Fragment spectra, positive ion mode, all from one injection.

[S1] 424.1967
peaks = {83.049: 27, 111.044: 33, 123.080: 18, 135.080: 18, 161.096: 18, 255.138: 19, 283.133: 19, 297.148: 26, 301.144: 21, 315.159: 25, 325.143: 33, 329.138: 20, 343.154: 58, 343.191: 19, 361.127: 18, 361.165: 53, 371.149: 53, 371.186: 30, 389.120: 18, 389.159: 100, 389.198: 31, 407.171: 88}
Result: Likely formula C21H26O8 ([M+NH4]+, ion C21H30NO8+). (p = 0.89). RT = 349 s.
Peak assignments: m/z 407.171 C21H27O8+; m/z 389.159 C21H25O7+; m/z 371.149 C21H23O6+; m/z 361.165 C20H25O6+; m/z 343.154 C20H23O5+; m/z 329.138 C19H21O5+; m/z 325.143 C20H21O4+; m/z 315.159 C19H23O4+; m/z 301.144 C18H21O4+; m/z 297.148 C19H21O3+; m/z 283.133 C18H19O3+; m/z 255.138 C17H19O2+; m/z 161.096 C11H13O+; m/z 135.080 C9H11O+; m/z 123.080 C8H11O+; m/z 111.044 C6H7O2+; m/z 83.049 C5H7O+

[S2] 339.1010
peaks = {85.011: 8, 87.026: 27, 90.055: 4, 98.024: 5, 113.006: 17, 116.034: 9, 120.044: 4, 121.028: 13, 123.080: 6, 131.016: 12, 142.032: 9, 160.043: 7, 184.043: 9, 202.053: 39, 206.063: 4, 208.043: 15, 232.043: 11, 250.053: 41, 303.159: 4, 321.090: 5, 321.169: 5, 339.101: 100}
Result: Neutral losses: H2O to 321.090. Candidate ion formulas, none certain: C15H19N2O5S+, score 0.81. The first would be C15H18N2O5S as [M+H]+. If C15H19N2O5S+: fragments: 321.090 C15H17N2O4S+, 250.053 C12H12NO3S+, 232.043 C12H10NO2S+, 208.043 C10H10NO2S+, 206.063 C11H12NOS+, 202.053 C8H12NO3S+, 184.043 C8H10NO2S+, 160.043 C6H10NO2S+, 142.032 C6H8NOS+, 131.016 C5H7O2S+, 123.080 C8H11O+, 121.028 C7H5O2+, 120.044 C7H6NO+, 116.034 C4H6NO3+, 113.006 C5H5OS+, 98.024 C4H4NO2+, 90.055 C3H8NO2+, 87.026 C4H7S+, 85.011 C4H5S+. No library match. RT = 349 s

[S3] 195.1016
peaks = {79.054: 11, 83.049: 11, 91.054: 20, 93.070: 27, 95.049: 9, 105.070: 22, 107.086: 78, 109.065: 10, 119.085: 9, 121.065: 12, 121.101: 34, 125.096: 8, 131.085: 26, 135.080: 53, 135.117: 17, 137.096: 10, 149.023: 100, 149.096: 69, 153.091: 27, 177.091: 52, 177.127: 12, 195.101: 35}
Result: Ion formula C11H15O3+; adduct and structure open. (p = 1.00). RT = 350 s.
Peak assignments: m/z 195.101 precursor; m/z 177.091 C11H13O2+; m/z 153.091 C9H13O2+; m/z 149.096 C10H13O+; m/z 137.096 C9H13O+; m/z 135.080 C9H11O+; m/z 131.085 C10H11+; m/z 125.096 C8H13O+; m/z 121.065 C8H9O+; m/z 119.085 C9H11+; m/z 109.065 C7H9O+; m/z 107.086 C8H11+; m/z 105.070 C8H9+; m/z 95.049 C6H7O+; m/z 93.070 C7H9+; m/z 91.054 C7H7+; m/z 83.049 C5H7O+; m/z 79.054 C6H7+

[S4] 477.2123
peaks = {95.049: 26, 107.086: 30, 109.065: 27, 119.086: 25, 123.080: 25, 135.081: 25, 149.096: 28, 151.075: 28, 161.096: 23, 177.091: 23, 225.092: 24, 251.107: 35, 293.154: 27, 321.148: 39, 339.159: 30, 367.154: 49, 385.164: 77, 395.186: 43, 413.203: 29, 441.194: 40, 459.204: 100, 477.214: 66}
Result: Ion formula C25H33O9+; adduct and structure open. (p = 0.92). RT = 352 s.
Peak assignments: m/z 477.214 precursor; m/z 395.186 C24H27O5+; m/z 385.164 C22H25O6+; m/z 367.154 C22H23O5+; m/z 339.159 C21H23O4+; m/z 293.154 C20H21O2+; m/z 251.107 C17H15O2+; m/z 225.092 C15H13O2+; m/z 177.091 C11H13O2+; m/z 161.096 C11H13O+; m/z 151.075 C9H11O2+; m/z 149.096 C10H13O+; m/z 135.081 C9H11O+; m/z 123.080 C8H11O+; m/z 119.086 C9H11+; m/z 109.065 C7H9O+; m/z 107.086 C8H11+; m/z 95.049 C6H7O+

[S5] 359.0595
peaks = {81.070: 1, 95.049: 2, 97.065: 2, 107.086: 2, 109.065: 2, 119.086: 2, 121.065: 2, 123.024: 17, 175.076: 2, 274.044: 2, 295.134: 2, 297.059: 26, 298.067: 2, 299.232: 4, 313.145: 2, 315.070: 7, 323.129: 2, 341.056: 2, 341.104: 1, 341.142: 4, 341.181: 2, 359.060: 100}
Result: Likely formula C18H12ClFN2O3 ([M+H]+, ion C18H13ClFN2O3+). (p = 0.74). RT = 353 s.
Structure candidates for C18H12ClFN2O3 [M+H]+, most likely first: Cc1ncc(C(=O)O)n1-c1ccc(Cl)cc1C(=O)c1ccccc1F: 0.10; none of these: 0.90
Peak assignments: m/z 359.060 precursor; m/z 315.070 C17H13ClFN2O+; m/z 297.059 C17H11ClFN2+; m/z 274.044 C15H10ClFNO+; m/z 123.024 C7H4FO+; m/z 121.065 C8H9O+; m/z 109.065 C7H9O+; m/z 97.065 C6H9O+; m/z 95.049 C6H7O+; m/z 81.070 C6H9+

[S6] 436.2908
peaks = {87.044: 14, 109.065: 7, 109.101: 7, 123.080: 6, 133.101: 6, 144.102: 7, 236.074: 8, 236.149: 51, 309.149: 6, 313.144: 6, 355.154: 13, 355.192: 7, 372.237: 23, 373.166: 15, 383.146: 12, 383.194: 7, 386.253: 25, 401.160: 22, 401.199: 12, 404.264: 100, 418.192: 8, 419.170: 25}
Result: Neutral losses: CH4O to 404.264. By mass alone: 144.102 C7H14NO2+, 123.080 C8H11O+, 109.101 C8H13+, 109.065 C7H9O+, 87.044 C4H7O2+. Candidate ion formulas, none certain: C21H42NO8+, score 0.40. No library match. RT = 354 s

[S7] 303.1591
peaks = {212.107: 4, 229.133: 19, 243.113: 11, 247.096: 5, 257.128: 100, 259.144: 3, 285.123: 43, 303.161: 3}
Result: Reads as metal adduct ion. (p = 0.69). RT = 354 s

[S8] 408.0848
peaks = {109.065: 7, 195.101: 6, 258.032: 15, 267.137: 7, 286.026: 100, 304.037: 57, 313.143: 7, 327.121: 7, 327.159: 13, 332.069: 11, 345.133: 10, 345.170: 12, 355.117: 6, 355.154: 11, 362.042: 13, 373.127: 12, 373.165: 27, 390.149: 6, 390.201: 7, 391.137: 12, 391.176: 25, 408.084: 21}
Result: Tentatively CCOC(=O)c1c(COCC(=O)O)nc(C)c(C(=O)O)c1-c1ccccc1Cl or a related isomer (C19H18ClNO7, [M+H]+). (p = 0.52). RT = 355 s.
Structure candidates for C19H18ClNO7 [M+H]+, most likely first: CCOC(=O)c1c(COCC(=O)O)nc(C)c(C(=O)O)c1-c1ccccc1Cl: 0.41; none of these: 0.59
Peak assignments: m/z 408.084 precursor; m/z 362.042 C17H13ClNO6+; m/z 332.069 C17H15ClNO4+; m/z 304.037 C15H11ClNO4+; m/z 286.026 C15H9ClNO3+; m/z 267.137 C18H19O2+; m/z 258.032 C14H9ClNO2+; m/z 195.101 C11H15O3+; m/z 109.065 C7H9O+

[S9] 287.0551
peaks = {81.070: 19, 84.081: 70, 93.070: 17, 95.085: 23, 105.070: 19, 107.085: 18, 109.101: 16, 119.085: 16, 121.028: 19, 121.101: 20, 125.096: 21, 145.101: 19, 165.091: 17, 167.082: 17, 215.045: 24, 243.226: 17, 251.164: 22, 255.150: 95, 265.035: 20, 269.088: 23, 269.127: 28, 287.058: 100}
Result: By mass alone: 84.081 C5H10N+, 81.070 C6H9+. No confident formula. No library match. RT = 356 s

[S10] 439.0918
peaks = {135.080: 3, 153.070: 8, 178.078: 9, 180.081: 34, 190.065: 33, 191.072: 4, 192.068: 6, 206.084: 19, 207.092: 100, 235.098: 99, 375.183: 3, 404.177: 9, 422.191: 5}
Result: Candidate ion formulas, none certain: C17H19N4O8S+, score 0.42. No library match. RT = 360 s

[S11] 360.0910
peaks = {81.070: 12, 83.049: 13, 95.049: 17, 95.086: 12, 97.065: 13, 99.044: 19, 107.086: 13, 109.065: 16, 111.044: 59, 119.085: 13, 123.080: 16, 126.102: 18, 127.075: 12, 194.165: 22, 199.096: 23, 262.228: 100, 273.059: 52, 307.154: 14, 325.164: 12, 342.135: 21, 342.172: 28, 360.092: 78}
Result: Likely formula C18H15ClFN3O2 ([M+H]+, ion C18H16ClFN3O2+). A better scan would help confirm this. (p = 0.89). RT = 360 s.
Peak assignments: m/z 360.092 precursor; m/z 273.059 C15H11ClFN2+; m/z 127.075 C7H11O2+; m/z 126.102 C6H12N3+; m/z 123.080 C8H11O+; m/z 119.085 C9H11+; m/z 111.044 C6H7O2+; m/z 109.065 C7H9O+; m/z 107.086 C8H11+; m/z 99.044 C5H7O2+; m/z 97.065 C6H9O+; m/z 95.086 C7H11+; m/z 95.049 C6H7O+; m/z 83.049 C5H7O+; m/z 81.070 C6H9+

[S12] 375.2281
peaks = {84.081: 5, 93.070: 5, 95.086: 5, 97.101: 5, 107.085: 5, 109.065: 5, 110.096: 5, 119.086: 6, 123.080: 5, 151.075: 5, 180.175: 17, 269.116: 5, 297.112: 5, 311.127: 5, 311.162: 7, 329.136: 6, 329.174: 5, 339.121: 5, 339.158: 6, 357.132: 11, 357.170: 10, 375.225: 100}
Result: By mass alone: 151.075 C9H11O2+, 123.080 C8H11O+, 119.086 C9H11+, 110.096 C7H12N+, 109.065 C7H9O+, 107.085 C8H11+, 97.101 C7H13+, 95.086 C7H11+, 93.070 C7H9+, 84.081 C5H10N+. No confident formula. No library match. RT = 360 s

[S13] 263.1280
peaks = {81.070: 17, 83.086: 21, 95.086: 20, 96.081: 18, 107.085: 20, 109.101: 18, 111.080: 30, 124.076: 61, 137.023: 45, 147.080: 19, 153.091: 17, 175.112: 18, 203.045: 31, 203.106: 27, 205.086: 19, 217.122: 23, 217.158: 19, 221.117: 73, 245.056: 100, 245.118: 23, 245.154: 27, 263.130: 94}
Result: Neutral losses: H2O to 245.118, C2H2O to 221.117, CH2O2 to 217.122, C2H4O2 to 203.106. By mass alone: 153.091 C9H13O2+, 124.076 C7H10NO+, 111.080 C7H11O+, 109.101 C8H13+, 107.085 C8H11+, 96.081 C6H10N+, 95.086 C7H11+, 83.086 C6H11+, 81.070 C6H9+. No confident formula. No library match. RT = 361 s

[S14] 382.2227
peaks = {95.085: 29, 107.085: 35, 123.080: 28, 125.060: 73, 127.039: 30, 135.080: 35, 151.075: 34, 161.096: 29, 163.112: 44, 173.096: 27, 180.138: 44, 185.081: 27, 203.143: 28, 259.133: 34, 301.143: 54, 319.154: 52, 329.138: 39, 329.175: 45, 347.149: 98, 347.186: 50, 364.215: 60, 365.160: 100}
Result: Ion formula C20H32NO6+; adduct and structure open. (p = 0.96). RT = 363 s.
Peak assignments: m/z 347.186 C20H27O5+; m/z 329.175 C20H25O4+; m/z 319.154 C18H23O5+; m/z 301.143 C18H21O4+; m/z 203.143 C14H19O+; m/z 185.081 C9H13O4+; m/z 180.138 C11H18NO+; m/z 173.096 C12H13O+; m/z 163.112 C11H15O+; m/z 161.096 C11H13O+; m/z 151.075 C9H11O2+; m/z 135.080 C9H11O+; m/z 127.039 C6H7O3+; m/z 125.060 C7H9O2+; m/z 123.080 C8H11O+; m/z 107.085 C8H11+; m/z 95.085 C7H11+

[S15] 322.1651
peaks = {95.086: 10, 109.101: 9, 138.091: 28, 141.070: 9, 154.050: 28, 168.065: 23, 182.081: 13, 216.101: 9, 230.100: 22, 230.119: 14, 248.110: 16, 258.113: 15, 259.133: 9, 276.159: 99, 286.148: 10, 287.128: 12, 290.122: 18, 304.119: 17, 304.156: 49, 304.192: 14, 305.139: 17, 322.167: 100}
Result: Neutral losses: NH3 to 305.139, H2O + NH3 to 287.128, CH2O2 to 276.159. By mass alone: 168.065 C8H10NO3+, 154.050 C7H8NO3+, 141.070 C11H9+, 138.091 C8H12NO+, 109.101 C8H13+, 95.086 C7H11+. No confident formula. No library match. RT = 363 s

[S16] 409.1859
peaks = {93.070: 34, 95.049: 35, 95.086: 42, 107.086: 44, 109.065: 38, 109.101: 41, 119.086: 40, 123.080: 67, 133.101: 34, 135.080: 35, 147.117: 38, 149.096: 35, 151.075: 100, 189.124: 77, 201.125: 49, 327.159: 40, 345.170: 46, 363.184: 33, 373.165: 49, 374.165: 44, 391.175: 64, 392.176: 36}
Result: Likely formula C21H28O8 ([M+H]+, ion C21H29O8+). (p = 0.81). RT = 364 s.
Peak assignments: m/z 391.175 C21H27O7+; m/z 373.165 C21H25O6+; m/z 345.170 C20H25O5+; m/z 327.159 C20H23O4+; m/z 151.075 C9H11O2+; m/z 149.096 C10H13O+; m/z 147.117 C11H15+; m/z 135.080 C9H11O+; m/z 123.080 C8H11O+; m/z 119.086 C9H11+; m/z 109.101 C8H13+; m/z 109.065 C7H9O+; m/z 107.086 C8H11+; m/z 95.086 C7H11+; m/z 95.049 C6H7O+; m/z 93.070 C7H9+

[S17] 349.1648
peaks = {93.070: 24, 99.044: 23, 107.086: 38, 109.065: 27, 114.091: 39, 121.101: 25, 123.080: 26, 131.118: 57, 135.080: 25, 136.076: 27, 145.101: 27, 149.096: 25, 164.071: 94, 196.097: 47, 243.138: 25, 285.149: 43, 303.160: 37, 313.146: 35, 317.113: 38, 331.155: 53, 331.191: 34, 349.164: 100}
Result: Likely formula C19H24O6 ([M+H]+, ion C19H25O6+). (p = 0.82). RT = 368 s.
Peak assignments: m/z 349.164 precursor; m/z 331.155 C19H23O5+; m/z 285.149 C18H21O3+; m/z 243.138 C16H19O2+; m/z 149.096 C10H13O+; m/z 145.101 C11H13+; m/z 135.080 C9H11O+; m/z 123.080 C8H11O+; m/z 109.065 C7H9O+; m/z 107.086 C8H11+; m/z 99.044 C5H7O2+; m/z 93.070 C7H9+

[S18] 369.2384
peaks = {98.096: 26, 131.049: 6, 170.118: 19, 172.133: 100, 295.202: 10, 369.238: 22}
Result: [M+H]+ of C19H32N2O5; probably Perindopril, CCCC(NC(C)C(=O)N1C(C(=O)O)CC2CCCCC21)C(=O)OCC or a near isomer. Likely class: Carboxylic acids and derivatives. (p = 0.73). RT = 369 s.
Structure candidates for C19H32N2O5 [M+H]+, most likely first: Perindopril, CCCC(NC(C)C(=O)N1C(C(=O)O)CC2CCCCC21)C(=O)OCC: 0.73; CCCC(N)(C(=O)OCC)C(C)C(=O)N1C(C(=O)O)CC2CCCCC21: 0.08; CCCC(C(=O)OCC)N(C(=O)C1CC2CCCCC2N1)C(C)C(=O)O: 0.05; CCCC(NC(C)C(=O)OC(=O)C1CC2CCCCC2N1)C(=O)OCC: 0.04; none of these: 0.10
Peak assignments: m/z 369.238 precursor; m/z 295.202 C16H27N2O3+; m/z 172.133 C9H18NO2+; m/z 170.118 C9H16NO2+; m/z 131.049 C9H7O+; m/z 98.096 C6H12N+

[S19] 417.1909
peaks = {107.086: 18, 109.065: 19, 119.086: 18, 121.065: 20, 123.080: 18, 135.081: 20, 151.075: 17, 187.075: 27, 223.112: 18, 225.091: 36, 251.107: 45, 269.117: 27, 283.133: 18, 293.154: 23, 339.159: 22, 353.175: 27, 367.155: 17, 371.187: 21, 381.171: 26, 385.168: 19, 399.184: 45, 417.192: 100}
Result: Ion formula C23H29O7+; adduct and structure open. (p = 1.00). RT = 371 s.
Peak assignments: m/z 417.192 precursor; m/z 381.171 C23H25O5+; m/z 353.175 C22H25O4+; m/z 339.159 C21H23O4+; m/z 293.154 C20H21O2+; m/z 283.133 C18H19O3+; m/z 269.117 C17H17O3+; m/z 251.107 C17H15O2+; m/z 225.091 C15H13O2+; m/z 223.112 C16H15O+; m/z 187.075 C12H11O2+; m/z 151.075 C9H11O2+; m/z 135.081 C9H11O+; m/z 123.080 C8H11O+; m/z 121.065 C8H9O+; m/z 119.086 C9H11+; m/z 109.065 C7H9O+; m/z 107.086 C8H11+

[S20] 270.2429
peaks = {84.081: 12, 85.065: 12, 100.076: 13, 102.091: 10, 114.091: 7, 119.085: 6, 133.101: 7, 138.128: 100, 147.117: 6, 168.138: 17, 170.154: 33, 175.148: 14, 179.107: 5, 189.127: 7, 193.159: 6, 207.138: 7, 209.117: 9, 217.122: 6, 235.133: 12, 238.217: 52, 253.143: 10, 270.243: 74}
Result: Likely formula C16H31NO2 ([M+H]+, ion C16H32NO2+). (p = 0.84). RT = 372 s.
Peak assignments: m/z 270.243 precursor; m/z 238.217 C15H28NO+; m/z 193.159 C13H21O+; m/z 175.148 C13H19+; m/z 170.154 C10H20NO+; m/z 168.138 C10H18NO+; m/z 147.117 C11H15+; m/z 138.128 C9H16N+; m/z 119.085 C9H11+; m/z 114.091 C6H12NO+; m/z 102.091 C5H12NO+; m/z 100.076 C5H10NO+; m/z 85.065 C5H9O+; m/z 84.081 C5H10N+

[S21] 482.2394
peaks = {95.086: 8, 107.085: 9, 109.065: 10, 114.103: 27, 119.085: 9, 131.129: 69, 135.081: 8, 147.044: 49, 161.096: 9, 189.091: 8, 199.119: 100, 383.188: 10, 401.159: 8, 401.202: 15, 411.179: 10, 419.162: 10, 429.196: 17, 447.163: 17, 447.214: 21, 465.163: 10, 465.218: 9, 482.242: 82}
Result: By mass alone: 135.081 C9H11O+, 131.129 C5H15N4+, 119.085 C9H11+, 114.103 C5H12N3+, 109.065 C7H9O+, 107.085 C8H11+, 95.086 C7H11+. No confident formula. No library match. RT = 372 s

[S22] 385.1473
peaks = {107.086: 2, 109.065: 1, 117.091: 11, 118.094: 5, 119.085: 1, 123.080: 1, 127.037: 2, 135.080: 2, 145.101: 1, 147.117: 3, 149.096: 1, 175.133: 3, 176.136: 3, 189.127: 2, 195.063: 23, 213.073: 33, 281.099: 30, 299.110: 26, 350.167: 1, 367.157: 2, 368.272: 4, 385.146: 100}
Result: Tentatively CC(O)CC(=O)OC(C)CC(=O)OC(C)CC(=O)OC(C)CC(=O)O or a related isomer (C16H26O9, [M+Na]+). Likely class: Carboxylic acids and derivatives. (p = 0.51). RT = 373 s.
Structure candidates for C16H26O9 [M+Na]+, most likely first: CC(O)CC(=O)OC(C)CC(=O)OC(C)CC(=O)OC(C)CC(=O)O: 0.40; none of these: 0.60
Peak assignments: m/z 385.146 precursor; m/z 299.110 C12H20NaO7+; m/z 281.099 C12H18NaO6+; m/z 213.073 C8H14NaO5+; m/z 195.063 C8H12NaO4+; m/z 189.127 C13H17O+; m/z 175.133 C9H19O3+; m/z 149.096 C10H13O+; m/z 147.117 C11H15+; m/z 145.101 C11H13+; m/z 135.080 C9H11O+; m/z 127.037 C4H8NaO3+; m/z 119.085 C9H11+; m/z 117.091 C6H13O2+; m/z 109.065 C7H9O+; m/z 107.086 C8H11+

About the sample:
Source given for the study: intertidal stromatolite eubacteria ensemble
Instrument: Q Exactive
Study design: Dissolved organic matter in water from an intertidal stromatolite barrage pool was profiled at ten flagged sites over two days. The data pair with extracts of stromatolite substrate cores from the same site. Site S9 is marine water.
Site: S8
Setting: stromatolite barrage pool
Extract: methanol (100%)
Material: pool water (dissolved organic matter)
Method: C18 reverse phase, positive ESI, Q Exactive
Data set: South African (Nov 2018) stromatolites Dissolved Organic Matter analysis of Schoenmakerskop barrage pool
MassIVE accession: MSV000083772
